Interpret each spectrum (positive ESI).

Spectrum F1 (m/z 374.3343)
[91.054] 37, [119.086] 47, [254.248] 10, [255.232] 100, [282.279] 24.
Fragments with one fitting formula: 119.086 C9H11+, 91.054 C7H7+. Commonly read as 91.054 (benzyl or tropylium), though other structures fit. tR 5.6 min.

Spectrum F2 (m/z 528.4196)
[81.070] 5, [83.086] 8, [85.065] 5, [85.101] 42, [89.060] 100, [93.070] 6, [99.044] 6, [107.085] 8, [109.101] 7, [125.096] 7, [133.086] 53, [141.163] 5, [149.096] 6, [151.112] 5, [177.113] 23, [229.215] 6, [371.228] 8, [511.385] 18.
Fragments with one fitting formula: 149.096 C10H13O+, 133.086 C6H13O3+, 125.096 C8H13O+, 109.101 C8H13+, 107.085 C8H11+, 99.044 C5H7O2+, 93.070 C7H9+, 89.060 C4H9O2+, 85.101 C6H13+, 85.065 C5H9O+, 83.086 C6H11+, 81.070 C6H9+. Commonly read as 133.086 (polyethylene glycol unit), 89.060 (polyethylene glycol unit), though other structures fit. tR 5.6 min.

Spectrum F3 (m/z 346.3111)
[81.070] 8 C6H9+, [85.102] 3, [91.054] 13 C7H7+, [95.085] 14 C7H11+, [105.070] 6 C8H9+, [109.101] 8 C8H13+, [133.065] 18 C9H9O+, [136.112] 8 C9H14N+, [211.206] 100 C14H27O+ (C9H13N lost), [212.237] 12 C14H30N+ (C9H10O lost), [346.310] 63 C23H40NO+ (precursor).
Best ion formula, uncertain: C23H40NO+. Confidence 0.53. tR 5.6 min.

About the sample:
Study organism: Homo sapiens
MS platform: Q Exactive
Extract: ethanol
Material: surface swab
Setting: house
Dataset: Homechem LCMS data
Tags: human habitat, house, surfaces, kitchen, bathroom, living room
